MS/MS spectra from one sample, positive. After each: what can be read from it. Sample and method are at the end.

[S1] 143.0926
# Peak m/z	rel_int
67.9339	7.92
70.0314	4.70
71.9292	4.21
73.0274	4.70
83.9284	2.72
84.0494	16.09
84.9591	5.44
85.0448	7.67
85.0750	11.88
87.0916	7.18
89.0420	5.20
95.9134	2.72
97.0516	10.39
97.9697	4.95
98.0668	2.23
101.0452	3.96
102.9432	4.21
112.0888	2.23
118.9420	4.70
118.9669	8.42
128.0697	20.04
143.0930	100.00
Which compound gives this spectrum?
Losses from the precursor: C3H6 to 101.0452, C2H6O to 97.0516. Small ions: 87.0916 C4H11N2+. Eluted at 0.3 min.

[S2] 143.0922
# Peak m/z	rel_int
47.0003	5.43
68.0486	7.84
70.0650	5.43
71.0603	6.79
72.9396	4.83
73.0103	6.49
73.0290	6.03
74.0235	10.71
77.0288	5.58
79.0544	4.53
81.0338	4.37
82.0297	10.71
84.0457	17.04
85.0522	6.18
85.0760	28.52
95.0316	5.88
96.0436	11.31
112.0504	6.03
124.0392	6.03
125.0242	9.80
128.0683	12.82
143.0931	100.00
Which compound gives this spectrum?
Losses from the precursor: CH5N to 112.0504. Small ions: 112.0504 C4H6N3O+, 85.0760 C4H9N2+, 82.0297 C4H4NO+, 74.0235 C2H4NO2+, 71.0603 C3H7N2+, 70.0650 C4H8N+, 68.0486 C4H6N+. Often a marker: 70.0650 (proline immonium); isomers are possible. Eluted at 0.7 min.

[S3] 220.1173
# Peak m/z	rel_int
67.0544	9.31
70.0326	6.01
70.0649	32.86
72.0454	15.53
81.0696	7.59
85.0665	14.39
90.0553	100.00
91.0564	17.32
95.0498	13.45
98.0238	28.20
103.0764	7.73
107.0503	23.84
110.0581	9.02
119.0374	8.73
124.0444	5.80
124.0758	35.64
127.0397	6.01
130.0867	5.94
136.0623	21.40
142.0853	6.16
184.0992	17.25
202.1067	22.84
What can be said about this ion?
[M+H]+ of C9H17NO5; best candidate, uncertain: pantothenic acid, CC(C)(CO)C(O)C(=O)NCCC(=O)O. (p = 0.57). Eluted at 1.1 min.
Assigned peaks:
67.0544 = C5H7+
70.0649 = C4H8N+
72.0454 = C3H6NO+
81.0696 = C6H9+
90.0553 = C3H8NO2+
95.0498 = C6H7O+
98.0238 = C4H4NO2+
103.0764 = C5H11O2+
124.0758 = C7H10NO+ loss of C2H8O4
127.0397 = C6H7O3+ loss of C3H11NO2
130.0867 = C6H12NO2+ loss of C3H6O3
202.1067 = C9H16NO4+ loss of H2O
Possible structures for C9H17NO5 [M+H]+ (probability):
0.57 pantothenic acid, CC(C)(CO)C(O)C(=O)NCCC(=O)O
0.04 2-[(2,4-dihydroxy-3,3-dimethylbutanoyl)amino]propanoic acid, CC(NC(=O)C(O)C(C)(C)CO)C(=O)O
0.39 other

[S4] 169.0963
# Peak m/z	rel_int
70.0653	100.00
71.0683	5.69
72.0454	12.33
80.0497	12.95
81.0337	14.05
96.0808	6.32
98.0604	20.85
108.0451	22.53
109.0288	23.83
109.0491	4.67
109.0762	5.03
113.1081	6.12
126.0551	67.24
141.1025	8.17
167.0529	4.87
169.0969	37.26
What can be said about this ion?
[M+H]+ of C8H12N2O2; a weak lead is Cyclo(-Ala-Pro), CC1N=C(O)C2CCCN2C1=O or something close to it. (p = 0.51). Eluted at 1.1 min.
Assigned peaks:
70.0653 = C4H8N+ loss of C4H5NO2
72.0454 = C3H6NO+ loss of C5H7NO
80.0497 = C5H6N+ loss of C3H7NO2
81.0337 = C5H5O+ loss of C3H8N2O
96.0808 = C6H10N+ loss of C2H3NO2
98.0604 = C5H8NO+ loss of C3H5NO
108.0451 = C6H6NO+ loss of C2H7NO
109.0288 = C6H5O2+ loss of C2H8N2
109.0762 = C6H9N2+ loss of C2H4O2
113.1081 = C6H13N2+ loss of C2O2
126.0551 = C6H8NO2+ loss of C2H5N
141.1025 = C7H13N2O+ loss of CO
169.0969 = precursor
Possible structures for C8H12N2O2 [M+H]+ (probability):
0.41 Cyclo(-Ala-Pro), CC1N=C(O)C2CCCN2C1=O
0.04 CN1CC(=O)N2CCCC2C1=O
0.55 other

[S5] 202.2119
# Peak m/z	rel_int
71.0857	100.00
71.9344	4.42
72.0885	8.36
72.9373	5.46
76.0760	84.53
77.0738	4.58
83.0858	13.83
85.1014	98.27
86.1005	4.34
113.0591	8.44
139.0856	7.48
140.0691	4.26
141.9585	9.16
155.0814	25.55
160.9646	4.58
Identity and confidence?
Unknown. Eluted at 1.6 min.

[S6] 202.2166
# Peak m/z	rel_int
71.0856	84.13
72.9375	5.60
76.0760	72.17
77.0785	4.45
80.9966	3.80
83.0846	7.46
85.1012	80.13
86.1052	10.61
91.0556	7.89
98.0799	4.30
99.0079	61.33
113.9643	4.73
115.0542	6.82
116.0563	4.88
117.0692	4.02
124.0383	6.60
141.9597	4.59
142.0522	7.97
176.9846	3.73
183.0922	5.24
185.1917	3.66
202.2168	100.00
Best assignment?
C12H28NO+; most likely C12H27NO as [M+H]+. No structure assigned. A better scan would help confirm this. (p = 0.85). Eluted at 2.5 min.
Assigned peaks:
71.0856 = C5H11+
76.0760 = C3H10NO+
83.0846 = C6H11+
85.1012 = C6H13+
202.2168 = precursor

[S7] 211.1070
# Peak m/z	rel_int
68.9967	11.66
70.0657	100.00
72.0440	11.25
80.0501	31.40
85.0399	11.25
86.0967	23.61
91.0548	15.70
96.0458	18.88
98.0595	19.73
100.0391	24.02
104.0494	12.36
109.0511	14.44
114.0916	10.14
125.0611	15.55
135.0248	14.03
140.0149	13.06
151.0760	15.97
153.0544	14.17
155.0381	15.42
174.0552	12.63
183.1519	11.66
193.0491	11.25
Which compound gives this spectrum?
C10H15N2O3+; most likely C10H14N2O3 as [M+H]+. No structure assigned. (p = 0.75). Eluted at 2.6 min.
Assigned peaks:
68.9967 = C3HO2+
70.0657 = C4H8N+
72.0440 = C3H6NO+
80.0501 = C5H6N+
85.0399 = C3H5N2O+
86.0967 = C5H12N+
91.0548 = C7H7+
98.0595 = C5H8NO+
100.0391 = C4H6NO2+
104.0494 = C7H6N+
114.0916 = C6H12NO+ loss of C4H3NO2
151.0760 = C9H11O2+ loss of CH4N2O
153.0544 = C8H9O3+ loss of C2H6N2

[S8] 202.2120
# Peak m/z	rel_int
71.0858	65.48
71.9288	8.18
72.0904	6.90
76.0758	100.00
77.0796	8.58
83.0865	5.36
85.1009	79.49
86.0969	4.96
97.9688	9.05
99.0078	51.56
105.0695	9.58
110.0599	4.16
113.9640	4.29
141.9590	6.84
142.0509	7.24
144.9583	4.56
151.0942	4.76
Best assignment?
Unknown. Eluted at 2.7 min.

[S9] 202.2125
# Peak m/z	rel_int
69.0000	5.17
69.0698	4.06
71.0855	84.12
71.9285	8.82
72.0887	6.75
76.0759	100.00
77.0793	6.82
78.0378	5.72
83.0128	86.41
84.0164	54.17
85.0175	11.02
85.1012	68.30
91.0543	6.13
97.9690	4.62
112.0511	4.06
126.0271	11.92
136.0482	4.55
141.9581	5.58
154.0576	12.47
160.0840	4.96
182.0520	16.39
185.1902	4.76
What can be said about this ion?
Unknown. Eluted at 3.4 min.

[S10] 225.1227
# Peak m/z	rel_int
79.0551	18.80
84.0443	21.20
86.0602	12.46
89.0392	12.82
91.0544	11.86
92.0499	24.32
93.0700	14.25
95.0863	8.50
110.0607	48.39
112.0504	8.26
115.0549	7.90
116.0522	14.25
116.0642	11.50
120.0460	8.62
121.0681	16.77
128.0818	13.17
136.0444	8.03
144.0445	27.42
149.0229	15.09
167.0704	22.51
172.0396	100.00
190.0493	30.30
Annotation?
Best ion formula, uncertain: C11H17N2O3+. (p = 0.69). Eluted at 3.9 min.
Assigned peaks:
79.0551 = C6H7+
84.0443 = C4H6NO+
86.0602 = C4H8NO+
89.0392 = C7H5+
91.0544 = C7H7+
92.0499 = C6H6N+
93.0700 = C7H9+
95.0863 = C7H11+
110.0607 = C6H8NO+
115.0549 = C9H7+
144.0445 = C9H6NO+ loss of C2H11NO2
167.0704 = C9H11O3+ loss of C2H6N2

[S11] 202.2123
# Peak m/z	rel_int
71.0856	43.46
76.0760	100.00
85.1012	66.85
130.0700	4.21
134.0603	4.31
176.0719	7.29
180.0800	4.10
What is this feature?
Unknown. Eluted at 4.3 min.

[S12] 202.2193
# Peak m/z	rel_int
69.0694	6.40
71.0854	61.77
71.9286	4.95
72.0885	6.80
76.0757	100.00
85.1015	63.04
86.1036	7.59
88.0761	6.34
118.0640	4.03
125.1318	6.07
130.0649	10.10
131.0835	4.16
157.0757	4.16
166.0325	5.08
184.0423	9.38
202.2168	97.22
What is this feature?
Not annotated. Eluted at 5.2 min.

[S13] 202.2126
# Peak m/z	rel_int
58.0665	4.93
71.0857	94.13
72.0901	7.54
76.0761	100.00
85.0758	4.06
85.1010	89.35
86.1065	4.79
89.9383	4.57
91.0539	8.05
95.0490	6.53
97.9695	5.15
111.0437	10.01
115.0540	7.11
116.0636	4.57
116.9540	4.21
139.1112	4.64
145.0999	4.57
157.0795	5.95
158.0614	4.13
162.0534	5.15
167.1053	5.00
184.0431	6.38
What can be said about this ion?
Unassigned. Eluted at 5.2 min.

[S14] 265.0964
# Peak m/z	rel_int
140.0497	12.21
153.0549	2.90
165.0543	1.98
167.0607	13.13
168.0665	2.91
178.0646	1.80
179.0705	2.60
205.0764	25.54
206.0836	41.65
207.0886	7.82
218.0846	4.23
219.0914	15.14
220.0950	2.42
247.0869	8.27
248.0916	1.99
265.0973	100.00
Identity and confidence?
Likely Perlolyrine, OCc1ccc(-c2nccc3c2[nH]c2ccccc23)o1 (C16H12N2O2, [M+H]+). (p = 0.76). Eluted at 5.5 min.
Assigned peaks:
140.0497 = C10H6N+
167.0607 = C11H7N2+ (piece *c1nccc2c1[nH]c1ccccc12)
178.0646 = C13H8N+ loss of C3H5NO2
205.0764 = C14H9N2+ loss of C2H4O2
206.0836 = C14H10N2+•
218.0846 = C15H10N2+•
219.0914 = C15H11N2+ loss of CH2O2
247.0869 = C16H11N2O+ loss of H2O
265.0973 = precursor
Possible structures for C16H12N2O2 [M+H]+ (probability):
0.76 Perlolyrine, OCc1ccc(-c2nccc3c2[nH]c2ccccc23)o1
0.03 [2-(9H-pyrido[3,4-b]indol-1-yl)furan-3-yl]methanol, OCc1ccoc1-c1nccc2c1[nH]c1ccccc12
0.21 other

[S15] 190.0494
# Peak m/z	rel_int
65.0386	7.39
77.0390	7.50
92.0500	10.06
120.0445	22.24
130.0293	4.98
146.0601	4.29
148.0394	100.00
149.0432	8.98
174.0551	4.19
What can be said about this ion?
Likely 1-Acetylisatin, CC(=O)N1C(=O)C(=O)c2ccccc21 (C10H7NO3, [M+H]+). (p = 0.74). Eluted at 5.6 min.
Assigned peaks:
65.0386 = C5H5+
77.0390 = C6H5+ phenyl
92.0500 = C6H6N+ loss of C4H2O3
120.0445 = C7H6NO+ loss of C3H2O2
146.0601 = C9H8NO+ loss of CO2
148.0394 = C8H6NO2+ loss of C2H2O
Possible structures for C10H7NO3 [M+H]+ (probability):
0.74 1-Acetylisatin, CC(=O)N1C(=O)C(=O)c2ccccc21
0.05 (2-oxoindol-3-yl) acetate, CC(=O)OC1=c2ccccc2=NC1=O
0.21 other

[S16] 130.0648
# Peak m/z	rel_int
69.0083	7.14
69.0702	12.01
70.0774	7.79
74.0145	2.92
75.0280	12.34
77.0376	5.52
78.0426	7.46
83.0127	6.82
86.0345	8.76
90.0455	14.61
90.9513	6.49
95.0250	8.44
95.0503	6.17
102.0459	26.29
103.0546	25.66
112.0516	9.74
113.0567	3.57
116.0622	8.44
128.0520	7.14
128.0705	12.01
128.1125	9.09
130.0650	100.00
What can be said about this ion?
Composition C9H8N+; not identified further. Eluted at 5.7 min.

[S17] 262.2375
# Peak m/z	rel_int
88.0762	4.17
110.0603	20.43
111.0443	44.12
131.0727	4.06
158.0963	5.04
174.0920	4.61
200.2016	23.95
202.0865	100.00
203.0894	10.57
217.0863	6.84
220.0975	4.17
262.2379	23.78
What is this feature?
Best ion formula, uncertain: C14H32NO3+. A better scan would help confirm this. Eluted at 5.8 min.

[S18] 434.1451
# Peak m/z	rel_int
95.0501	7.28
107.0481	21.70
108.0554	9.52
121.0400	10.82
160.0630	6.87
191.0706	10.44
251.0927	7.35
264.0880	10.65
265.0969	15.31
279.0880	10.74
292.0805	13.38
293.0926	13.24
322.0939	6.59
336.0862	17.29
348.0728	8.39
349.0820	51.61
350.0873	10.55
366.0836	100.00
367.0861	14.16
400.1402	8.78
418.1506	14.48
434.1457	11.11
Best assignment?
Losses from the precursor: C5H8 to 366.0836. Small ions: 108.0554 C5H6N3+, 95.0501 C6H7O+. Eluted at 5.9 min.

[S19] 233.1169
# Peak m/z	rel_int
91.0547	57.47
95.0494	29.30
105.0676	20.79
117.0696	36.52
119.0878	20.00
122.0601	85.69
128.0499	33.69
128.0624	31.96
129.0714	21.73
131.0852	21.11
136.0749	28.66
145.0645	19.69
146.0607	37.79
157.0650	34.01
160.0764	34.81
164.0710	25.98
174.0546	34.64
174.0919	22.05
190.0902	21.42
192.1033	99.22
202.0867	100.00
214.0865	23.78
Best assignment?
Best ion formula, uncertain: C14H17O3+. Some main peaks are unassigned, so the spectrum may be mixed. Eluted at 6.0 min.

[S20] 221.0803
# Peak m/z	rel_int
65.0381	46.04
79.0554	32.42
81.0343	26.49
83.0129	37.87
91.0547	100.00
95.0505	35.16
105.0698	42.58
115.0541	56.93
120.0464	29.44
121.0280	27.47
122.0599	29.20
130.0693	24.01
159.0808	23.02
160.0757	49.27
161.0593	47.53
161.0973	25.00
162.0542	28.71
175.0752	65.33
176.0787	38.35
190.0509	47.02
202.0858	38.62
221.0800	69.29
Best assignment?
Losses from the precursor: CH2O2 to 175.0752, C2H4O2 to 161.0593. Small ions: 115.0541 C9H7+, 105.0698 C8H9+, 91.0547 C7H7+, 83.0129 C4H3O2+, 81.0343 C5H5O+, 65.0381 C5H5+. Often a marker: 91.0547 (benzyl or tropylium); isomers are possible. Eluted at 6.2 min.

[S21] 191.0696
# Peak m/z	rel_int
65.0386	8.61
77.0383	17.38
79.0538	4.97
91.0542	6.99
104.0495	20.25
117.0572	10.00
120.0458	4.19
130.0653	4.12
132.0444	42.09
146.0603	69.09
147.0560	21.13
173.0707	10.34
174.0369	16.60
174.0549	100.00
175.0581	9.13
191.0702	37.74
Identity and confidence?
Composition C11H11O3+; not identified further. A better scan would help confirm this. Some main peaks are unassigned, so the spectrum may be mixed. Eluted at 6.3 min.

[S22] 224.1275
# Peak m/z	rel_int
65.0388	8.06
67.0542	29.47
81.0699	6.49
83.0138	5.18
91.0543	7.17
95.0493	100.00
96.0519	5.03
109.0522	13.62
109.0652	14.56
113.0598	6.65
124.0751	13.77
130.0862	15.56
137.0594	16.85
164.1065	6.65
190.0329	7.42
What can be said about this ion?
Best ion formula, uncertain: C12H18NO3+. (p = 0.88). Eluted at 6.5 min.
Assigned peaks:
65.0388 = C5H5+
67.0542 = C5H7+
81.0699 = C6H9+
83.0138 = C4H3O2+
91.0543 = C7H7+
95.0493 = C6H7O+
109.0522 = C6H7NO+•
109.0652 = C7H9O+
113.0598 = C6H9O2+
124.0751 = C7H10NO+
130.0862 = C6H12NO2+ loss of C6H6O
137.0594 = C8H9O2+ loss of C4H9NO
164.1065 = C10H14NO+ loss of C2H4O2

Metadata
Organism: Penicillium chrysogenum
Acquired on: impact II
Preparation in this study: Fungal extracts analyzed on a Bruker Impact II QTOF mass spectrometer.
Study design: A set of extracts from Amazonian fungal strains (endophytes, soil and sediment fungi) analyzed by LC-MS on an Impact II instrument. Runs are different species, with no treatment groups.
Sample: material: fungal extract
Title: Set of Amazonian fungal strains part 3
Accession: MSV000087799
